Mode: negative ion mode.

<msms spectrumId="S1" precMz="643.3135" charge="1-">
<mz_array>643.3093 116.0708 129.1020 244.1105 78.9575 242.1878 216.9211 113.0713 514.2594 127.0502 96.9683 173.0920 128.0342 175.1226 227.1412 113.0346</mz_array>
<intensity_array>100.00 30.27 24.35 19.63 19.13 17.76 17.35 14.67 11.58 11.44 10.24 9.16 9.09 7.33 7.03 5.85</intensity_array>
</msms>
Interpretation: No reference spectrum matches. No confident formula. By mass alone: 128.0342 C5H6NO3-, 116.0708 C5H10NO2-, 113.0713 C5H9N2O-. Retention 321 s. Collision energy 40.

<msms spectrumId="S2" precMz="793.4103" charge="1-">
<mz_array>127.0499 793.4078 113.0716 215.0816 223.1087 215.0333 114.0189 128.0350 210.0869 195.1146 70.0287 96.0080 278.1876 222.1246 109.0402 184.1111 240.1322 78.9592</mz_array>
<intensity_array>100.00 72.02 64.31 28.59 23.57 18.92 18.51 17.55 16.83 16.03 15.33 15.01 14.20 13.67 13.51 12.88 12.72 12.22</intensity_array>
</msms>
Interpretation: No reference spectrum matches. No confident formula. By mass alone: 114.0189 C4H4NO3-, 113.0716 C5H9N2O-, 96.0080 C4H2NO2-, 70.0287 C3H4NO-. Retention 321 s. Collision energy 40.

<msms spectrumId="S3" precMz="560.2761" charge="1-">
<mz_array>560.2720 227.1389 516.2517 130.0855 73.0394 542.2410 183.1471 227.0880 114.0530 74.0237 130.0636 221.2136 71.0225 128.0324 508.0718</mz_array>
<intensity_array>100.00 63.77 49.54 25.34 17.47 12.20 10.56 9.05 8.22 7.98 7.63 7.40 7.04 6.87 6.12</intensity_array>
<label>"C24H42N5O8S- precursor" "C11H19N2O3-" "" "C6H12NO2-" "C2H5N2O-" "" "" "" "" "C2H4NO2-" "" "" "" "" ""</label>
</msms>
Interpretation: Best ion formula, uncertain: C24H42N5O8S-. Retention 320 s. Collision energy 40.

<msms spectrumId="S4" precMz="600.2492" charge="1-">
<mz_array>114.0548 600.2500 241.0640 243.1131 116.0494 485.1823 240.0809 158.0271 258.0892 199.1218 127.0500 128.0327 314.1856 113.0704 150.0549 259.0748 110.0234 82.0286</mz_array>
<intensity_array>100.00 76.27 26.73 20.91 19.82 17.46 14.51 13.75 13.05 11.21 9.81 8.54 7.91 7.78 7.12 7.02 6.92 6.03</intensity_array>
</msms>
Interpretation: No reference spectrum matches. No confident formula. By mass alone: 116.0494 C8H6N-, 114.0548 C5H8NO2-. Retention 320 s. Collision energy 40.

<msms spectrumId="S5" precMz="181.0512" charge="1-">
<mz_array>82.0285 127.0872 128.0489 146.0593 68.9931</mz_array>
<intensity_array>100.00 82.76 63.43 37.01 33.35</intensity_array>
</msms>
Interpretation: Best ion formula, uncertain: C9H9O4-. This ion alone may not settle the call. Retention 322 s. Collision energy 40.

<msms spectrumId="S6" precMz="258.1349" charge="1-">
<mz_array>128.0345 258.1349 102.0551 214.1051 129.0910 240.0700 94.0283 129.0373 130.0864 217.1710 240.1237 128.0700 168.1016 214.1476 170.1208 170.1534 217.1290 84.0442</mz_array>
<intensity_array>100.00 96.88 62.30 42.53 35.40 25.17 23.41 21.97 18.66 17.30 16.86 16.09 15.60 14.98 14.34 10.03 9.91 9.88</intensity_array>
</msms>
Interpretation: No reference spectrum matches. Tentative formulas, best first: C12H20NO5- (score 0.92, explains 70%). If right, neutral C12H21NO5, [M-H]-. Under C12H20NO5-: peaks explained: 240.1237 C12H18NO4-, 214.1051 C10H16NO4-, 170.1534 C10H20NO-, 168.1016 C9H14NO2-, 130.0864 C6H12NO2-, 129.0910 C7H13O2-, 128.0700 C6H10NO2-, 128.0345 C5H6NO3-, 102.0551 C4H8NO2-, 94.0283 C5H4NO-, 84.0442 C4H6NO-. Losses from the precursor: C5H7NO3 to 129.0910. The spectrum may be mixed. Retention 321 s. Collision energy 40.

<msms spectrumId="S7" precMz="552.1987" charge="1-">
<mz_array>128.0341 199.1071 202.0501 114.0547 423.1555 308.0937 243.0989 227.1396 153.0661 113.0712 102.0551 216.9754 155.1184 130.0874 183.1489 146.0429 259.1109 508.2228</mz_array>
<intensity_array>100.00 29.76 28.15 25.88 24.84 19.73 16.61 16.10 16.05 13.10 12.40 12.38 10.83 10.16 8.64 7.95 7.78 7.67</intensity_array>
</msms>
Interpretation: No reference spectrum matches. No confident formula. Losses from the precursor: C5H7NO3 to 423.1555. By mass alone: 155.1184 C8H15N2O-, 130.0874 C6H12NO2-, 128.0341 C5H6NO3-, 114.0547 C5H8NO2-, 113.0712 C5H9N2O-, 102.0551 C4H8NO2-. Retention 322 s. Collision energy 40.

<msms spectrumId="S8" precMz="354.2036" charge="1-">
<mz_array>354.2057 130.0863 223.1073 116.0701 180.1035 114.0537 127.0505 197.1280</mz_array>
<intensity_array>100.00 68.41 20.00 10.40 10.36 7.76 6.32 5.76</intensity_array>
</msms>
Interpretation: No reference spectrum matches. Tentative formulas, best first: C17H28N3O5- (score 0.65, explains 88%). If right, neutral C17H29N3O5, [M-H]-. Under C17H28N3O5-: assigned ions: 223.1073 C11H15N2O3-, 197.1280 C10H17N2O2-, 130.0863 C6H12NO2-, 127.0505 C5H7N2O2-, 116.0701 C5H10NO2-, 114.0537 C5H8NO2-. Retention 322 s. Collision energy 40.

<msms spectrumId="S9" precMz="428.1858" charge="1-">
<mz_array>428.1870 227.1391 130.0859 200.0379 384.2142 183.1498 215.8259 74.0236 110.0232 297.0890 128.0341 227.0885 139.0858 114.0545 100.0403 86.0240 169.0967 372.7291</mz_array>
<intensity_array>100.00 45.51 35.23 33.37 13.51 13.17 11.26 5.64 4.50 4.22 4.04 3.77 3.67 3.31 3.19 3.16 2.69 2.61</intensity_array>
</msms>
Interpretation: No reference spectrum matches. Tentative formulas, best first: C19H30N3O6S- (score 0.20, explains 81%). By mass alone: 128.0341 C5H6NO3-, 100.0403 C4H6NO2-, 86.0240 C3H4NO2-, 74.0236 C2H4NO2-. Retention 320 s. Collision energy 40.

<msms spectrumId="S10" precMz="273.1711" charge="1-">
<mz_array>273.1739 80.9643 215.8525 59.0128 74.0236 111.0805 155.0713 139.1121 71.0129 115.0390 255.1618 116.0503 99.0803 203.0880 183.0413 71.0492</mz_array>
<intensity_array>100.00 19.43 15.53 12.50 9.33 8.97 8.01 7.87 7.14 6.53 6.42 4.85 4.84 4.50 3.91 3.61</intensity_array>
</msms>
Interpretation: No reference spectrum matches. No confident formula. By mass alone: 116.0503 C8H6N-, 115.0390 C5H7O3-, 71.0129 C3H3O2-, 59.0128 C2H3O2-. Retention 322 s. Collision energy 40.

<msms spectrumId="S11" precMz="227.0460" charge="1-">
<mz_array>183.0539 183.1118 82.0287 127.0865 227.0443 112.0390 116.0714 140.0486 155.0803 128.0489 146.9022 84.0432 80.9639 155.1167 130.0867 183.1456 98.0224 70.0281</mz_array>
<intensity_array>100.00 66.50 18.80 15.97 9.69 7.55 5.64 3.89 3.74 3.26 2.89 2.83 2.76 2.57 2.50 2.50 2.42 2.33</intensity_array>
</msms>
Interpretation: C12H7N2O3-; most likely C12H8N2O3 as [M-H]-. No structure assigned. The spectrum may be mixed. Retention 321 s. Collision energy 40.

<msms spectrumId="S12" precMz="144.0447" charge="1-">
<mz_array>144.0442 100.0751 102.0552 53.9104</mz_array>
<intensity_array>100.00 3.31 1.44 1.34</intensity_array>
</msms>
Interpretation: Best ion formula, uncertain: C9H6NO-. The spectrum may be mixed. Retention 320 s. Collision energy 40.

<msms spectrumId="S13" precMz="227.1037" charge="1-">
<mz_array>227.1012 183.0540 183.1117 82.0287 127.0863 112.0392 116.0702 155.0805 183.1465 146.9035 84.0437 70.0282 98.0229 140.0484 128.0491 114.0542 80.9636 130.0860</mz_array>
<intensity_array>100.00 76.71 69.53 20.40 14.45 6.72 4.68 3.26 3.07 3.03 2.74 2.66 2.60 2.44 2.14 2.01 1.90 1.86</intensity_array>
<label>"C10H15N2O4- precursor" "" "C9H15N2O2- (loss of CO2)" "C4H4NO-" "C6H11N2O-" "C5H6NO2-" "C5H10NO2-" "C7H11N2O2- (loss of C3H4O2)" "" "" "" "" "" "" "" "" "" ""</label>
</msms>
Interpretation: Ion formula C10H15N2O4-; adduct and structure open. Retention 322 s. Collision energy 40.

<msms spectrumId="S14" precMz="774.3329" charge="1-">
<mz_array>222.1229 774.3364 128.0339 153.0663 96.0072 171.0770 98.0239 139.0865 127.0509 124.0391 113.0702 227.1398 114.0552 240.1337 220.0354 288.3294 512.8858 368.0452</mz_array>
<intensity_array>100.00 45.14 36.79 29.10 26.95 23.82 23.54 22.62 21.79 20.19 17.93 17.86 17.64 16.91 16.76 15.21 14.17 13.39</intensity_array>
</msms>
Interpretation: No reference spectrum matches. No confident formula. By mass alone: 128.0339 C5H6NO3-, 114.0552 C5H8NO2-, 98.0239 C4H4NO2-. Retention 320 s. Collision energy 40.

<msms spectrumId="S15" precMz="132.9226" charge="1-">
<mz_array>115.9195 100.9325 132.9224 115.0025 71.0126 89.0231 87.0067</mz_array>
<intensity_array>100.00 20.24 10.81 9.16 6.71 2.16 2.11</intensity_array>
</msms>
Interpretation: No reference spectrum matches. No confident formula. Retention 321 s. Collision energy 40.

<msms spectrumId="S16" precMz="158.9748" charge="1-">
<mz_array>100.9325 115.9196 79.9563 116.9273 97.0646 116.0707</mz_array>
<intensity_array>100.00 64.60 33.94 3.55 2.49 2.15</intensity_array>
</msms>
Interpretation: Likely inorganic or metal-containing ion. Retention 322 s. Collision energy 40.

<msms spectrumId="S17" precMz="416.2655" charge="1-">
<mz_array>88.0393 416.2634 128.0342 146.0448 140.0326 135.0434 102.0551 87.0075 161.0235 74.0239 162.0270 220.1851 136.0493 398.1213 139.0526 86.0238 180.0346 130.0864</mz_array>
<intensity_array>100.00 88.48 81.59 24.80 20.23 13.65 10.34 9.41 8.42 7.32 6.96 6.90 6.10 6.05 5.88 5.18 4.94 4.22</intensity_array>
<label>"C3H6NO2-" "C21H38NO7- precursor" "C5H6NO3-" "C5H8NO4-" "" "C8H7O2-" "C4H8NO2-" "C3H3O3-" "C9H5O3-" "C2H4NO2-" "" "" "" "" "" "C3H4NO2-" "" "C6H12NO2-"</label>
</msms>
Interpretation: Best ion formula, uncertain: C21H38NO7-. The spectrum may be mixed. Retention 320 s. Collision energy 40.

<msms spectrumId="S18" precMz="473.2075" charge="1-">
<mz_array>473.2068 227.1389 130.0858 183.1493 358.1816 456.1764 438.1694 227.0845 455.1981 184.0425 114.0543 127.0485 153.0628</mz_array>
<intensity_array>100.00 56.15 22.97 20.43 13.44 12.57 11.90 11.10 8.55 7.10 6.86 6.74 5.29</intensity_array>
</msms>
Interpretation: Probably not a sample metabolite as such: magnesium adduct ion, MgC18H33N4O9-. Retention 322 s. Collision energy 40.

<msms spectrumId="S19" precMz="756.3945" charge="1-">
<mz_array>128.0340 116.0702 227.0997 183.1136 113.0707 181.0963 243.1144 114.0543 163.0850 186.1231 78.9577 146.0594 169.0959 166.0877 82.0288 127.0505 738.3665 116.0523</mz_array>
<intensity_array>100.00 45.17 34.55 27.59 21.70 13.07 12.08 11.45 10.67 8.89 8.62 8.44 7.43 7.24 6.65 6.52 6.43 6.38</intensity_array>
<label>"C5H6NO3-" "C5H10NO2-" "" "C9H15N2O2-" "C5H9N2O-" "C9H13N2O2-" "C19H15-" "C5H8NO2-" "" "C8H16N3O2-" "" "C9H8NO-" "C8H13N2O2-" "" "C4H4NO-" "C5H7N2O2-" "" ""</label>
</msms>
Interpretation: C37H54N7O10-; most likely C37H55N7O10 as [M-H]-. No structure assigned. Retention 322 s. Collision energy 40.

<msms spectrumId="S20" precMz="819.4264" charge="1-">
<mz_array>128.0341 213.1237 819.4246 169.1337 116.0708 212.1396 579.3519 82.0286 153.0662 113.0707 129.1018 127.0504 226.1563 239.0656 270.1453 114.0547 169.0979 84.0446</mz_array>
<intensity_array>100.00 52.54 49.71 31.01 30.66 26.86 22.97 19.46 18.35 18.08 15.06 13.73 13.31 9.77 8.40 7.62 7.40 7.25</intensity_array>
<label>"C5H6NO3-" "C10H17N2O3-" "C38H59N8O12- precursor" "C9H17N2O-" "C5H10NO2-" "C10H18N3O2-" "" "C4H4NO-" "C7H9N2O2-" "C5H9N2O-" "C6H13N2O-" "C5H7N2O2-" "" "" "" "C5H8NO2-" "C8H13N2O2-" "C4H6NO-"</label>
</msms>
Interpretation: C38H59N8O12-; most likely C38H60N8O12 as [M-H]-. No structure assigned. Likely class: Polypeptides. Retention 320 s. Collision energy 40.

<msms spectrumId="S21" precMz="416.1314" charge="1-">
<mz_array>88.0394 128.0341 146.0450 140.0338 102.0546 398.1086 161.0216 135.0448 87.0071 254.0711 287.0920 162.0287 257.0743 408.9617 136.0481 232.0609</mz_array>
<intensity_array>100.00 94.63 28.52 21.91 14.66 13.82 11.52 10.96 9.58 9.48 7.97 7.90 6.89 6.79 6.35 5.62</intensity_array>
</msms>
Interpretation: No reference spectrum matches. No confident formula. By mass alone: 140.0338 C6H6NO3-, 128.0341 C5H6NO3-, 102.0546 C4H8NO2-, 88.0394 C3H6NO2-, 87.0071 C3H3O3-. The spectrum may be mixed. Retention 321 s. Collision energy 40.

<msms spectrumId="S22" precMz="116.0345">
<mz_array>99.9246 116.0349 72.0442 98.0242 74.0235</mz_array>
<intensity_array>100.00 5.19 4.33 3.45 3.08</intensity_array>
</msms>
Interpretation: C4H6NO3-; most likely C4H7NO3 as [M-H]-. No structure assigned. The spectrum may be mixed. Retention 320 s. Collision energy 40.

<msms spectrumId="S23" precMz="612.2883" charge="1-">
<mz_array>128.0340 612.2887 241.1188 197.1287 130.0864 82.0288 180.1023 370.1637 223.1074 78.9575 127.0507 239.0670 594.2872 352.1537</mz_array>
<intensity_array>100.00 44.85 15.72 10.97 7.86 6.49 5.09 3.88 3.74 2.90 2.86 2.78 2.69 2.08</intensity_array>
<label>"C5H6NO3-" "C27H42N5O11- precursor" "C11H17N2O4-" "C10H17N2O2-" "C6H12NO2-" "C4H4NO-" "C10H14NO2-" "" "" "" "" "" "" ""</label>
</msms>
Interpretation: C27H42N5O11-; most likely C27H43N5O11 as [M-H]-. No structure assigned. Likely class: Polypeptides. Retention 320 s. Collision energy 40.

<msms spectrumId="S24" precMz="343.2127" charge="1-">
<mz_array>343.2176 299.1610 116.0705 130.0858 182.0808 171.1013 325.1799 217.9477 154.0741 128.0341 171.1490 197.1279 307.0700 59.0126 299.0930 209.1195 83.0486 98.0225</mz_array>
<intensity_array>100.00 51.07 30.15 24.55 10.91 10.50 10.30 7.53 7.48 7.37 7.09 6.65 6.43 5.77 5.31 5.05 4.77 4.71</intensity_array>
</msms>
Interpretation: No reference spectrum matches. Tentative formulas, best first: C19H27N4O2- (score 0.12, explains 74%). By mass alone: 128.0341 C5H6NO3-, 116.0705 C5H10NO2-, 59.0126 C2H3O2-. The spectrum may be mixed. Retention 322 s. Collision energy 40.

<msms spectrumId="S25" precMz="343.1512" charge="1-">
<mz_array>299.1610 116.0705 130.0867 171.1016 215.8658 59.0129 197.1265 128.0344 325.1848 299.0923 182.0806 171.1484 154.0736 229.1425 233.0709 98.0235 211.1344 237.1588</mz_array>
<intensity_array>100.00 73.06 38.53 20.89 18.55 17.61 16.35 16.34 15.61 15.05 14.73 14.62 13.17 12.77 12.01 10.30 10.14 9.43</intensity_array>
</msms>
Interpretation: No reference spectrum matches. Tentative formulas, best first: C15H23N2O7- (score 0.50, explains 78%). Losses from the precursor: CO2 to 299.1610. By mass alone: 128.0344 C5H6NO3-, 116.0705 C5H10NO2-, 59.0129 C2H3O2-. The spectrum may be mixed. Retention 322 s. Collision energy 40.
